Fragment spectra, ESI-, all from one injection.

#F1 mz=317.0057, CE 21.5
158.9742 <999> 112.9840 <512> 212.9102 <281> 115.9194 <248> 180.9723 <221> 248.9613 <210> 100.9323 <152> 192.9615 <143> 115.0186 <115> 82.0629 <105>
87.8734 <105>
Reads as inorganic or metal-containing ion. Confidence 0.80. Observed at 28.5 min.

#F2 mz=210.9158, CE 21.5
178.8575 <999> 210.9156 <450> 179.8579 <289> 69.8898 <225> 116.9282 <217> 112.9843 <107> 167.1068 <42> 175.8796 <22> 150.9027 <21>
Reads as inorganic or metal-containing ion. Confidence 0.80. The spectrum may be mixed. Observed at 28.5 min.

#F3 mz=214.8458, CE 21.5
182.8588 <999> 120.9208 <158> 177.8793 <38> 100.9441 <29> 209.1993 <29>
Reads as inorganic or metal-containing ion. This scan alone may not settle the call. Confidence 0.78. The spectrum may be mixed. Observed at 28.5 min.

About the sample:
Sample origin: Solanum lycopersicum
Mass spectrometer: Thermo Q Exactive Plus Orbitrap
Preparation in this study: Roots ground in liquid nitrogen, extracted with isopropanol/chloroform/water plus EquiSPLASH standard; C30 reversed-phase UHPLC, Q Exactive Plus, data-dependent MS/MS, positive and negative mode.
Sample metadata: material: roots; method: C30 reversed phase, negative mode; strain: Moneymaker; extract: isopropanol/chloroform/methanol lipid extraction; treatment: hypoxia (48 h waterlogging)
Data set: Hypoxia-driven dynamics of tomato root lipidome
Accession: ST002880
